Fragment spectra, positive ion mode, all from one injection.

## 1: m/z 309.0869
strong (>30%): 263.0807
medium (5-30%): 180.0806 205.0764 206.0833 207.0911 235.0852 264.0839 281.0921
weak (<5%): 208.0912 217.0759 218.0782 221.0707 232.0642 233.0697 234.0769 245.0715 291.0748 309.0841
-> Likely Flazin, O=C(O)c1cc2c([nH]c3ccccc32)c(-c2ccc(CO)o2)n1 (C17H12N2O4, [M+H]+). Confidence 0.81. RT 4.7 min.
Peak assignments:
  m/z 309.0841 C17H13N2O4+ precursor
  m/z 291.0748 C17H11N2O3+ loss of H2O
  m/z 281.0921 C16H13N2O3+ loss of CO
  m/z 263.0807 C16H11N2O2+ loss of CH2O2
  m/z 235.0852 C15H11N2O+ loss of C2H2O3
  m/z 207.0911 C14H11N2+ loss of C3H2O4
  m/z 206.0833 C14H10N2+•
  m/z 205.0764 C14H9N2+ loss of C3H4O4
  m/z 180.0806 C13H10N+ loss of C4H3NO4
Possible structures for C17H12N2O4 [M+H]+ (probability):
  Flazin, O=C(O)c1cc2c([nH]c3ccccc32)c(-c2ccc(CO)o2)n1 0.81
  none of these 0.19

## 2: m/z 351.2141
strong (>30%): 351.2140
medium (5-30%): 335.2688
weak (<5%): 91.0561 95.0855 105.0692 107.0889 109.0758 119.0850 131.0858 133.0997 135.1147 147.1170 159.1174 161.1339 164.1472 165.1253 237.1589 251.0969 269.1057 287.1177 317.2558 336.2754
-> Small ions: 159.1174 C12H15+, 147.1170 C11H15+, 131.0858 C10H11+, 119.0850 C9H11+, 109.0758 C6H9N2+, 105.0692 C8H9+, 95.0855 C7H11+. RT 5.1 min.

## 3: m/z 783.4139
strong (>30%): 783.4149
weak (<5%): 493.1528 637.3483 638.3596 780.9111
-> C38H64NaO15+; most likely C38H64O15 as [M+Na]+. No structure assigned. This ion alone may not settle the call. Confidence 0.86. RT 5.8 min.
Peak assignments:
  m/z 783.4149 C38H64NaO15+ precursor
  m/z 638.3596 C32H55NaO11+•

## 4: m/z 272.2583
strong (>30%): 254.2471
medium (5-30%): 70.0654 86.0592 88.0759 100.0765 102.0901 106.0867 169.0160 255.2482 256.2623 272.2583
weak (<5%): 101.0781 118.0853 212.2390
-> C16H34NO2+; most likely C16H33NO2 as [M+H]+. No structure assigned. Confidence 0.78. RT 6.0 min.
Peak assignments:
  m/z 272.2583 C16H34NO2+ precursor
  m/z 254.2471 C16H32NO+ loss of H2O
  m/z 118.0853 C5H12NO2+ loss of C11H22
  m/z 106.0867 C4H12NO2+ loss of C12H22
  m/z 100.0765 C5H10NO+ loss of C11H24O
  m/z 88.0759 C4H10NO+ loss of C12H24O
  m/z 86.0592 C4H8NO+ loss of C12H26O
  m/z 70.0654 C4H8N+
Possible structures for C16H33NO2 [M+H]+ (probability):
  CCCCCCCCCCCCN1CCOC(O)C1 (in silico) 0.11
  none of these 0.89

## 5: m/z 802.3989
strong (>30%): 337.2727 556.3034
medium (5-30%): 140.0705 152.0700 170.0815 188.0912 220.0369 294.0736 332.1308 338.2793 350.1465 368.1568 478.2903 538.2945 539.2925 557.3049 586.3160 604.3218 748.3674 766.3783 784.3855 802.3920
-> Precursor loses 2 H2O to 766.3783, 3 H2O to 748.3674. Small ions: 170.0815 C8H12NO3+, 140.0705 C7H10NO2+. RT 6.6 min.

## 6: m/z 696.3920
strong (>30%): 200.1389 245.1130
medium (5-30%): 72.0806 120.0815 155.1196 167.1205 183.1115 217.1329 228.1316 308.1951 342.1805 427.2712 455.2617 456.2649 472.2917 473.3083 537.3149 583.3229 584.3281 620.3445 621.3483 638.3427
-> Small ions: 120.0815 C8H10N+, 72.0806 C4H10N+. RT 5.1 min.

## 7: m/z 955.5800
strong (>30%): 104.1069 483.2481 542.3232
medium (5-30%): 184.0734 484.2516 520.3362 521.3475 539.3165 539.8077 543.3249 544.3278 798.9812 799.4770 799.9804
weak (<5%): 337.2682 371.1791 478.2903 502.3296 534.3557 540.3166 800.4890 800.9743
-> Ion formula probably C46H89N2O14P2+. This scan alone may not settle the call. Confidence 0.81. RT 6.9 min.
Peak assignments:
  m/z 542.3232 C28H49NO7P+
  m/z 539.3165 C24H47N2O11+
  m/z 337.2682 C16H37N2O5+
  m/z 184.0734 C5H15NO4P+
  m/z 104.1069 C5H14NO+

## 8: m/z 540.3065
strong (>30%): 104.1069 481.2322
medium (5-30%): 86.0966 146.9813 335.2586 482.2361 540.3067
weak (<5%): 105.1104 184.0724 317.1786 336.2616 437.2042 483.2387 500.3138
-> C26H48NNaO7P+; most likely C26H48NO7P as [M+Na]+. No structure assigned. Class: Glycerophospholipids. Confidence 0.98. RT 6.6 min.
Peak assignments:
  m/z 540.3067 C26H48NNaO7P+ precursor
  m/z 481.2322 C23H39NaO7P+ loss of C3H9N
  m/z 335.2586 C21H35O3+
  m/z 146.9813 C2H5NaO4P+
  m/z 104.1069 C5H14NO+
  m/z 86.0966 C5H12N+

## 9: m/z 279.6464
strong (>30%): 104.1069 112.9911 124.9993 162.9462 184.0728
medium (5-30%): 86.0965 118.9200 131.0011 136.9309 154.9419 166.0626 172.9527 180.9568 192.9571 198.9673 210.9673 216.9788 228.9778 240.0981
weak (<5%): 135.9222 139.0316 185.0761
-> Likely inorganic or metal-containing ion. This scan alone may not settle the call. Confidence 0.78. RT 6.9 min.

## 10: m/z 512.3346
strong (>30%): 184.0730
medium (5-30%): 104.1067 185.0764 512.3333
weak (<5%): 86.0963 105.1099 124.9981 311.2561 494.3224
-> Tentatively the lipid LPC 16:0;O (C24H50NO8P, [M+H]+). Confidence 0.98. RT 6.0 min.
Peak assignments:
  m/z 512.3333 C24H51NO8P+ precursor
  m/z 494.3224 C24H49NO7P+ loss of H2O
  m/z 184.0730 C5H15NO4P+
  m/z 104.1067 C5H14NO+
  m/z 86.0963 C5H12N+

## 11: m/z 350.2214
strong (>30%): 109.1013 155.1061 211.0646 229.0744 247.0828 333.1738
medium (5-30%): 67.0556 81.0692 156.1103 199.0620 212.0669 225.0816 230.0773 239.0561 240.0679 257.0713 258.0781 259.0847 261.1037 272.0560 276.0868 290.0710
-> Small ions: 109.1013 C8H13+, 81.0692 C6H9+. RT 5.7 min.

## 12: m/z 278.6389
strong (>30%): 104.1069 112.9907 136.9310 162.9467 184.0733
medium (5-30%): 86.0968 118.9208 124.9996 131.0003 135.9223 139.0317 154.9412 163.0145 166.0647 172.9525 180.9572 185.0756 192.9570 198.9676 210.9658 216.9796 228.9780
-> No confident match or formula. RT 6.6 min.

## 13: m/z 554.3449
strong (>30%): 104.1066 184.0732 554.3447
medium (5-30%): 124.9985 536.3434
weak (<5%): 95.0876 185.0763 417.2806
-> C26H53NO9P+; most likely C26H52NO9P as [M+H]+. No structure assigned. Class: Glycerophospholipids. Confidence 0.96. RT 5.4 min.
Peak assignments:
  m/z 554.3447 C26H53NO9P+ precursor
  m/z 184.0732 C5H15NO4P+
  m/z 104.1066 C5H14NO+
Possible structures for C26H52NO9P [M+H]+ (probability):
  CC(=O)OC(COCCCCCCCCCCCCCCCC(=O)O)COP(=O)([O-])OCC[N+](C)(C)C 0.09
  none of these 0.91

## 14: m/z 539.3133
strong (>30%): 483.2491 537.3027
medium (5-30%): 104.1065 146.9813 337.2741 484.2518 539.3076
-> Ion formula probably C29H48O7P+. This ion alone may not settle the call. RT 6.9 min.

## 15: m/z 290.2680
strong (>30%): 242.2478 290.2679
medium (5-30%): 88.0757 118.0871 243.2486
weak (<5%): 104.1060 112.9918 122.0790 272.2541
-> C16H36NO3+; most likely C16H35NO3 as [M+H]+. No structure assigned. Confidence 0.81. RT 5.9 min.
Peak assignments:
  m/z 290.2679 C16H36NO3+ precursor
  m/z 242.2478 C15H32NO+ loss of CH4O2
  m/z 118.0871 C5H12NO2+ loss of C11H24O
  m/z 88.0757 C4H10NO+
Possible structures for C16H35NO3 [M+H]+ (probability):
  N,N-bis(2-hydroxyethyl)dodecan-1-amine oxide, CCCCCCCCCCCC[N+]([O-])(CCO)CCO 0.46
  none of these 0.54

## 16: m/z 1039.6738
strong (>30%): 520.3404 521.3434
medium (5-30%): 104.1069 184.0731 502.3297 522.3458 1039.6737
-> Ion formula probably C52H101N2O14P2+. Much of the strong signal is not assigned to this ion. RT 6.9 min.

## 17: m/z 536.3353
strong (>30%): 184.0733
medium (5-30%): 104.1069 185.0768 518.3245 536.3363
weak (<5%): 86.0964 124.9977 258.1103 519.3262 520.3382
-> Tentatively the lipid LPC 18:2;O (C26H50NO8P, [M+H]+). Confidence 0.93. RT 6.1 min.
Peak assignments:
  m/z 536.3363 C26H51NO8P+ precursor
  m/z 518.3245 C26H49NO7P+ loss of H2O
  m/z 184.0733 C5H15NO4P+
  m/z 104.1069 C5H14NO+

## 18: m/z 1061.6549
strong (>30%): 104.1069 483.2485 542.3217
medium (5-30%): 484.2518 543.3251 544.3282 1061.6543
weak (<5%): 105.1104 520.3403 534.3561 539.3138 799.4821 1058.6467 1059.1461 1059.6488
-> Ion formula probably C52H100N2NaO14P2+. Much of the strong signal is not assigned to this ion. RT 6.9 min.

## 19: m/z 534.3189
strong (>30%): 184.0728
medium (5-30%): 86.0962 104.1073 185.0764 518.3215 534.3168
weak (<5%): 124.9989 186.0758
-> Tentatively the lipid PC 18:2 (C26H48NO8P, [M+H]+). Confidence 0.63. RT 5.9 min.
Peak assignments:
  m/z 534.3168 C26H49NO8P+ precursor
  m/z 184.0728 C5H15NO4P+
  m/z 104.1073 C5H14NO+
  m/z 86.0962 C5H12N+

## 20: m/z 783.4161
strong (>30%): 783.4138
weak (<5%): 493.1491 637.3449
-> Ion formula probably C38H64NaO15+. This ion alone may not settle the call. Confidence 0.71. RT 5.8 min.
Peak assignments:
  m/z 783.4138 C38H64NaO15+ precursor
  m/z 637.3449 C30H53O14+ loss of C8H11NaO

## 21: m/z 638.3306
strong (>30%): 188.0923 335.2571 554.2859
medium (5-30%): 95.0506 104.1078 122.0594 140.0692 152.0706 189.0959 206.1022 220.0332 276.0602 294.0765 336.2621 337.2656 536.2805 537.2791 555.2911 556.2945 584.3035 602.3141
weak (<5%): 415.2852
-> Tentatively Hexosyl LPE 18:3, CCC=CCC=CCC=CCCCCCCCC(=O)OC(CO)COP(=O)(O)OCCNC1OC(CO)C(O)C(O)C1O or a related isomer (C29H52NO12P, [M+H]+). Class: Glycerophospholipids. Confidence 0.57. RT 6.5 min.
Peak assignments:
  m/z 554.2859 C28H45NO8P+ loss of CH8O4
  m/z 537.2791 C25H46O10P+ loss of C4H7NO2
  m/z 536.2805 C21H47NO12P+ loss of C8H6
  m/z 415.2852 C26H39O4+
  m/z 335.2571 C21H35O3+
  m/z 294.0765 C17H12NO4+
  m/z 206.1022 C8H16NO5+
  m/z 188.0923 C8H14NO4+
  m/z 152.0706 C8H10NO2+
  m/z 122.0594 C7H8NO+
  m/z 104.1078 C5H14NO+
Possible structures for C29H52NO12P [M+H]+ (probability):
  Hexosyl LPE 18:3, CCC=CCC=CCC=CCCCCCCCC(=O)OC(CO)COP(=O)(O)OCCNC1OC(CO)C(O)C(O)C1O 0.19
  CCC=CCC=CCC=CCCCCCCCC(=O)OCC(O)COP(=O)(O)OCCNCC1(O)OCC(O)C(O)C1O (in silico) 0.07
  CCC=CCC=CCC=CCCCCCCCC(=O)OC(CO)COP(=O)(O)OCCNCC1(O)OCC(O)C(O)C1O (in silico) 0.04
  none of these 0.70

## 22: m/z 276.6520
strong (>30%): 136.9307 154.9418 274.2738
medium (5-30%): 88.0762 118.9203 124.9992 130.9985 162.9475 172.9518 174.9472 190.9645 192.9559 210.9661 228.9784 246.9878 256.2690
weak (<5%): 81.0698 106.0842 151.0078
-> Likely inorganic or metal-containing ion. Confidence 0.80. RT 7.0 min.

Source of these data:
Source given for the study: food metagenome
Mass spectrometer: maXis
Preparation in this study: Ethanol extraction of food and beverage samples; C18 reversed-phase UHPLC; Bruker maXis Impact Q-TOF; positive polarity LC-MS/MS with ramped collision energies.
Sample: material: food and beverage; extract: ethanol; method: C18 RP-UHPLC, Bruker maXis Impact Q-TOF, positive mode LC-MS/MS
Study: Global Foodomics dataset 3500
